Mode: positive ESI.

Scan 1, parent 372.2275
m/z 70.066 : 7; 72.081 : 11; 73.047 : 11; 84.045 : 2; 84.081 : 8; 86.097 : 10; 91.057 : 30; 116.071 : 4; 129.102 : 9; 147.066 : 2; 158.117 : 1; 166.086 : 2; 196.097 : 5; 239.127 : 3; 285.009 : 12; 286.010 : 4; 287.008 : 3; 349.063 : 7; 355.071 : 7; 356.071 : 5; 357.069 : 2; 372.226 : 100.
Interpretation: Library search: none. No formula scored well. Small ions: 116.071 C5H10NO2+, 86.097 C5H12N+, 84.081 C5H10N+, 84.045 C4H6NO+, 72.081 C4H10N+, 70.066 C4H8N+. RT = 107 s

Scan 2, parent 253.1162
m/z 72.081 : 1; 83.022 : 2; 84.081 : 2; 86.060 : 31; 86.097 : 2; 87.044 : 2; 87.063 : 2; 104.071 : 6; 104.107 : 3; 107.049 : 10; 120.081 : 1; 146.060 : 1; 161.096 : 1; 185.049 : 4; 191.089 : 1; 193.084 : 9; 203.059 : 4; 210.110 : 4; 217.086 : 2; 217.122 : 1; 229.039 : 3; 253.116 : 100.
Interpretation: Ion formula probably C10H18N2NaO4+. Estimated probability 0.55. RT = 109 s.
Peaks:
  m/z 253.116 precursor
  m/z 210.110 C9H17NNaO3+ loss of HNCO
  m/z 193.084 C9H14NaO3+ loss of CH4N2O
  m/z 146.060 C9H8NO+ loss of CH10NNaO3
  m/z 120.081 C8H10N+ loss of C2H8NNaO4
  m/z 107.049 C7H7O+ loss of C3H11N2NaO3
  m/z 104.107 C5H14NO+ loss of C5H4NNaO3
  m/z 104.071 C4H10NO2+ loss of C6H8NNaO2
  m/z 87.044 C4H7O2+ loss of C6H11N2NaO2
  m/z 86.097 C5H12N+ loss of C5H6NNaO4
  m/z 86.060 C4H8NO+ loss of C6H10NNaO3
  m/z 84.081 C5H10N+ loss of C5H8NNaO4

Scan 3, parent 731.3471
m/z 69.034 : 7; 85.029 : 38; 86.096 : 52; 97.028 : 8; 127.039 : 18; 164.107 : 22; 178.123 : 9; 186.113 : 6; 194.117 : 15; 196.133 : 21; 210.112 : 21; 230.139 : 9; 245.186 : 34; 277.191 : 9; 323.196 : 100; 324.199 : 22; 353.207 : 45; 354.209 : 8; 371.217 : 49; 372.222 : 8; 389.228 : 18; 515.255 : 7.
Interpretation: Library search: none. No formula scored well. Small ions: 86.096 C5H12N+, 85.029 C4H5O2+. RT = 104 s

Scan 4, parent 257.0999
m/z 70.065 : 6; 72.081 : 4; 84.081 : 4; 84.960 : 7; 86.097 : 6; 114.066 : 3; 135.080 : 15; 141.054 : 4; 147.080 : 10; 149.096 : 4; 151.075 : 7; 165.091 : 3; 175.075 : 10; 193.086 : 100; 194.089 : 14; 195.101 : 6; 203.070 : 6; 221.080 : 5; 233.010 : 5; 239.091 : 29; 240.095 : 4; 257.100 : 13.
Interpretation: Likely formula C12H16O6 ([M+H]+, ion C12H17O6+). Estimated probability 0.82. RT = 102 s.
Peaks:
  m/z 257.100 precursor
  m/z 239.091 C12H15O5+ loss of H2O
  m/z 221.080 C12H13O4+ loss of 2 H2O
  m/z 203.070 C12H11O3+ loss of 3 H2O
  m/z 195.101 C11H15O3+ loss of CH2O3
  m/z 193.086 C11H13O3+ loss of CH2O2 + H2O
  m/z 175.075 C11H11O2+ loss of CH6O4
  m/z 151.075 C9H11O2+ loss of C3H6O4
  m/z 149.096 C10H13O+ loss of C2H4O5
  m/z 147.080 C10H11O+ loss of C2H6O5
  m/z 141.054 C7H9O3+ loss of C5H8O3
  m/z 135.080 C9H11O+ loss of C3H6O5

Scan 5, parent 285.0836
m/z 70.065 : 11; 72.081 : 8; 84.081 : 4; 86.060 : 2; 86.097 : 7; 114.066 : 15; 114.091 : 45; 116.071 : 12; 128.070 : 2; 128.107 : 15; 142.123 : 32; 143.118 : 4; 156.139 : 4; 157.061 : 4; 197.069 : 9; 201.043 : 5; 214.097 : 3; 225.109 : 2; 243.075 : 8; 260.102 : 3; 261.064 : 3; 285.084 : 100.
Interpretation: The ion is C13H14N2NaO4+. This ion alone may not settle the call. RT = 106 s

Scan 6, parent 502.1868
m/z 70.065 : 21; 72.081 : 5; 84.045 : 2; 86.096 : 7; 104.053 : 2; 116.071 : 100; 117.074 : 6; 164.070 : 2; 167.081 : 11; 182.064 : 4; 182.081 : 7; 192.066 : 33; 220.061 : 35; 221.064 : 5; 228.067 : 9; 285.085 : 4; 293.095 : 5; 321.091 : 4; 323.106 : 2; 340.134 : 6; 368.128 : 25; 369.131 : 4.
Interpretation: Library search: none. No formula scored well. Small ions: 116.071 C5H10NO2+, 86.096 C5H12N+, 72.081 C4H10N+, 70.065 C4H8N+. RT = 101 s

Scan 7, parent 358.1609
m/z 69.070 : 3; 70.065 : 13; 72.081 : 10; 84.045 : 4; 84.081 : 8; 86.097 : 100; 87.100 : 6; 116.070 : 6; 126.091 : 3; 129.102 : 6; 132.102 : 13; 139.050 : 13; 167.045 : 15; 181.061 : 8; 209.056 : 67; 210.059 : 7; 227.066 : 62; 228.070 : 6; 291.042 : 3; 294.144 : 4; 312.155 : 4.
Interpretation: Likely formula C15H23N3O7 ([M+H]+, ion C15H24N3O7+). Estimated probability 0.72. RT = 108 s.
Peaks:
  m/z 227.066 C9H11N2O5+ loss of C6H13NO2
  m/z 209.056 C9H9N2O4+ loss of C6H15NO3
  m/z 181.061 C8H9N2O3+ loss of C7H15NO4
  m/z 167.045 C7H7N2O3+ loss of C8H17NO4
  m/z 139.050 C6H7N2O2+
  m/z 132.102 C6H14NO2+
  m/z 129.102 C6H13N2O+
  m/z 116.070 C5H10NO2+
  m/z 86.097 C5H12N+
  m/z 84.081 C5H10N+
  m/z 72.081 C4H10N+
  m/z 70.065 C4H8N+

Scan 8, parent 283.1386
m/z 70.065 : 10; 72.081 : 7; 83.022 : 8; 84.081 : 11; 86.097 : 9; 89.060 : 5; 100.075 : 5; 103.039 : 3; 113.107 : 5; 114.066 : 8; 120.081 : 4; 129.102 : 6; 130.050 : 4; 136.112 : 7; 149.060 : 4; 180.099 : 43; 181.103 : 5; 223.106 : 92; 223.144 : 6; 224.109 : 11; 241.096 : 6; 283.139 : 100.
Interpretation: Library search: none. No formula scored well. Small ions: 113.107 C6H13N2+, 89.060 C4H9O2+, 86.097 C5H12N+, 84.081 C5H10N+, 72.081 C4H10N+, 70.065 C4H8N+. RT = 100 s

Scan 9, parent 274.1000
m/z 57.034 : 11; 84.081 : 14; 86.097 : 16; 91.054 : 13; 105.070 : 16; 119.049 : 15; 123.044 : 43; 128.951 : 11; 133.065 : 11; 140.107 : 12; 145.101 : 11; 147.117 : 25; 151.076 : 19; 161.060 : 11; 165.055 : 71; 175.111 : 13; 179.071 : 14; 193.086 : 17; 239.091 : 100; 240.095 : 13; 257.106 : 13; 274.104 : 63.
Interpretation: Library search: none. No formula scored well. Small ions: 147.117 C11H15+, 145.101 C11H13+, 105.070 C8H9+, 91.054 C7H7+, 84.081 C5H10N+, 57.034 C3H5O+. RT = 108 s

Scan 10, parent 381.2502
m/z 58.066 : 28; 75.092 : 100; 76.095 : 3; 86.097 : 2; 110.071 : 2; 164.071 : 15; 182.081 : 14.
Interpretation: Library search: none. Formula candidates: C19H33N4O4+ 0.45. Small ions: 75.092 C3H11N2+, 58.066 C3H8N+. RT = 111 s

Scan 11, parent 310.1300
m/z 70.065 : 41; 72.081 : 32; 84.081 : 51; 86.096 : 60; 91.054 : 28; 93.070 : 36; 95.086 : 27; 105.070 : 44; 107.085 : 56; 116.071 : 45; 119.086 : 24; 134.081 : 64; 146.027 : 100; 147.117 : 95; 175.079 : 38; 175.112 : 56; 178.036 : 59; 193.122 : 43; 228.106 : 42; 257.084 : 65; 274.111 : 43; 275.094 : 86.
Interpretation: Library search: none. Formula candidates: C12H24NO6S+ 0.13. Losses from the precursor: H2O + NH3 to 275.094. Small ions: 147.117 C11H15+, 134.081 C5H12NO3+, 119.086 C9H11+, 116.071 C5H10NO2+, 107.085 C8H11+, 105.070 C8H9+, 95.086 C7H11+, 93.070 C7H9+, 91.054 C7H7+, 86.096 C5H12N+, 84.081 C5H10N+, 72.081 C4H10N+, 70.065 C4H8N+. RT = 101 s

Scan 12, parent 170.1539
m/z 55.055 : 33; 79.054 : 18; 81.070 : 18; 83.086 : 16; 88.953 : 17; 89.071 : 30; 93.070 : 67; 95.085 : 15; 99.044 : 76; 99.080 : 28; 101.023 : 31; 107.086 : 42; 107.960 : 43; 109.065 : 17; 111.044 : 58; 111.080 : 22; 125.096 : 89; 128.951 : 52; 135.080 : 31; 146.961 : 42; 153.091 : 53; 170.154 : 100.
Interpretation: Likely formula C10H19NO ([M+H]+, ion C10H20NO+). RT = 99 s

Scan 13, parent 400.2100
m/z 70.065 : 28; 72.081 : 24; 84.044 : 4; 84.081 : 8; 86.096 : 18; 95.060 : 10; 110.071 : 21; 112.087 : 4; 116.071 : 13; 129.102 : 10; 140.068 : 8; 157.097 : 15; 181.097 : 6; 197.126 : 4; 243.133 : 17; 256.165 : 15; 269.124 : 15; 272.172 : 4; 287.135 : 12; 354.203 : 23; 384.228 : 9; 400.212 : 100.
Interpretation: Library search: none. Formula candidates: C19H26N7O3+ 0.14. Small ions: 116.071 C5H10NO2+, 95.060 C5H7N2+, 86.096 C5H12N+, 84.081 C5H10N+, 84.044 C4H6NO+, 72.081 C4H10N+, 70.065 C4H8N+. RT = 104 s

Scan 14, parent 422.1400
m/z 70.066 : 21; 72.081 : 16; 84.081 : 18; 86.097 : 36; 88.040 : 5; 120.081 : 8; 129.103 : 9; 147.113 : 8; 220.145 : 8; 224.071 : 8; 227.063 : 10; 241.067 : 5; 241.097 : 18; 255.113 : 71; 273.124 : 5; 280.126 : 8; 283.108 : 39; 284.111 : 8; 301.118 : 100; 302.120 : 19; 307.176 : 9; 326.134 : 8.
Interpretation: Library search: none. Formula candidates: C19H24N3O6S+ 0.10. Small ions: 120.081 C8H10N+, 86.097 C5H12N+, 84.081 C5H10N+, 72.081 C4H10N+, 70.066 C4H8N+. RT = 110 s

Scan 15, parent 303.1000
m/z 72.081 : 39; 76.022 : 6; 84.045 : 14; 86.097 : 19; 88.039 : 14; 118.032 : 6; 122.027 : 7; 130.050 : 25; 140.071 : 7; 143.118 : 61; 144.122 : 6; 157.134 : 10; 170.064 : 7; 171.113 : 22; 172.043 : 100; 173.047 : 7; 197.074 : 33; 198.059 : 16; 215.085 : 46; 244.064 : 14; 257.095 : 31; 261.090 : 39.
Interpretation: Likely formula C12H18N2O5S ([M+H]+, ion C12H19N2O5S+). Likely class: Carboxylic acids and derivatives. Estimated probability 0.80. RT = 109 s.
Peaks:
  m/z 261.090 C10H17N2O4S+ loss of C2H2O
  m/z 257.095 C11H17N2O3S+ loss of CH2O2
  m/z 244.064 C10H14NO4S+ loss of C2H5NO
  m/z 215.085 C9H15N2O2S+ loss of C3H4O3
  m/z 198.059 C9H12NO2S+ loss of C3H7NO3
  m/z 197.074 C9H13N2OS+ loss of C3H6O4
  m/z 172.043 C7H10NO2S+ loss of C5H9NO3
  m/z 171.113 C8H15N2O2+ loss of C4H4O3S
  m/z 170.064 C8H12NOS+ loss of C4H7NO4
  m/z 157.134 C8H17N2O+ loss of C4H2O4S
  m/z 143.118 C7H15N2O+ loss of C5H4O4S
  m/z 140.071 C7H10NO2+ loss of C5H9NO3S
  m/z 130.050 C5H8NO3+ loss of C7H11NO2S
  m/z 122.027 C3H8NO2S+ loss of C9H11NO3
  m/z 118.032 C4H8NOS+ loss of C8H11NO4
  m/z 88.039 C3H6NO2+
  m/z 86.097 C5H12N+
  m/z 84.045 C4H6NO+
  m/z 76.022 C2H6NS+
  m/z 72.081 C4H10N+

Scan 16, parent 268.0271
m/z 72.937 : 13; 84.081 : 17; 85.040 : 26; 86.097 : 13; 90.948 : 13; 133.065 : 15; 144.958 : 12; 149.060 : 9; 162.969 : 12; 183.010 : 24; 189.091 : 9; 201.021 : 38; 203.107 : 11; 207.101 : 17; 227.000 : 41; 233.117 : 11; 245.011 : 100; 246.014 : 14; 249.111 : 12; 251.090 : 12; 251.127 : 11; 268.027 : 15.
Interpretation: Likely iron adduct ion: FeC10H14NO4+. This scan alone may not settle the call. Estimated probability 0.85. RT = 111 s

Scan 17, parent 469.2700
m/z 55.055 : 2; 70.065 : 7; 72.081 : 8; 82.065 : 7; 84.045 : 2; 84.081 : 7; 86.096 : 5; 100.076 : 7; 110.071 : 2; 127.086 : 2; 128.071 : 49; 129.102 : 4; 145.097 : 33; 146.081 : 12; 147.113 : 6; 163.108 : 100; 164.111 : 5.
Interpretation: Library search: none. Formula candidates: C27H37N2O5+ 0.35. Small ions: 147.113 C6H15N2O2+, 146.081 C6H12NO3+, 84.081 C5H10N+, 82.065 C5H8N+, 72.081 C4H10N+, 70.065 C4H8N+. RT = 110 s

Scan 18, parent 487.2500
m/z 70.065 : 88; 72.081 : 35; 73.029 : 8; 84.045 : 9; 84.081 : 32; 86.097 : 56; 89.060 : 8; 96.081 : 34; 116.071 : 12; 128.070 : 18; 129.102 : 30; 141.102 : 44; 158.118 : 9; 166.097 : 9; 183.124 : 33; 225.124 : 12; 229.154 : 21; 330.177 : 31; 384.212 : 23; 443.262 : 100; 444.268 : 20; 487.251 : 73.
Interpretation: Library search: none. Formula candidates: C19H39N2O12+ 0.11. Losses from the precursor: CO2 to 443.262. Small ions: 158.118 C8H16NO2+, 116.071 C5H10NO2+, 96.081 C6H10N+, 89.060 C4H9O2+, 86.097 C5H12N+, 84.081 C5H10N+, 84.045 C4H6NO+, 73.029 C3H5O2+, 72.081 C4H10N+, 70.065 C4H8N+. RT = 107 s

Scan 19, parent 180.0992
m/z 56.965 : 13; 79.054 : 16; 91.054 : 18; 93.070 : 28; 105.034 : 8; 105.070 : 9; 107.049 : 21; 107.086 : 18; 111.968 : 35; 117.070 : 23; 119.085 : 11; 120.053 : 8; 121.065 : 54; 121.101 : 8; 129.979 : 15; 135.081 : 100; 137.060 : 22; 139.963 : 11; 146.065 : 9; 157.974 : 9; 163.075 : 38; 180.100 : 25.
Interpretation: The ion is C8H15NNaO2+. This ion alone may not settle the call. RT = 106 s

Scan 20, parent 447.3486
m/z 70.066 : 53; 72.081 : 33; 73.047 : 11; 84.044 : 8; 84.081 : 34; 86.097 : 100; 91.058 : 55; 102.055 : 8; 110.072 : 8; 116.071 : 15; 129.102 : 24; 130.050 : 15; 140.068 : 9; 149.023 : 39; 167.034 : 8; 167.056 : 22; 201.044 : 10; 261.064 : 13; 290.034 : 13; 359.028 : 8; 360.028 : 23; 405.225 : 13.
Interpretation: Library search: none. No formula scored well. Small ions: 130.050 C5H8NO3+, 116.071 C5H10NO2+, 102.055 C4H8NO2+, 86.097 C5H12N+, 84.081 C5H10N+, 84.044 C4H6NO+, 72.081 C4H10N+, 70.066 C4H8N+. RT = 108 s

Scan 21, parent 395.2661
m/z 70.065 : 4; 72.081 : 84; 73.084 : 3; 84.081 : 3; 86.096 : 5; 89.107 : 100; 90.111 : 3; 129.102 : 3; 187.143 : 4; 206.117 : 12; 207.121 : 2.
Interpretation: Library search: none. Formula candidates: C20H35N4O4+ 0.24. Small ions: 89.107 C4H13N2+, 72.081 C4H10N+. RT = 101 s

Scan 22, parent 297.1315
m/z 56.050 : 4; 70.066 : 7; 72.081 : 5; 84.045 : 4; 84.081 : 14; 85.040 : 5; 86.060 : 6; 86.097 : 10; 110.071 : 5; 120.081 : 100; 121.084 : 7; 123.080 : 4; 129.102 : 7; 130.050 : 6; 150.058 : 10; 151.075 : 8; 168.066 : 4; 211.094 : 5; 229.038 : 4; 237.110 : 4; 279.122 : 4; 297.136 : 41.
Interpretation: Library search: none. No formula scored well. Small ions: 130.050 C5H8NO3+, 120.081 C8H10N+, 86.097 C5H12N+, 86.060 C4H8NO+, 84.081 C5H10N+, 72.081 C4H10N+, 70.066 C4H8N+. RT = 110 s

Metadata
Source: Rattus norvegicus
Mass spectrometer: Q Exactive
Material: feces
Study: ONR RatStudy
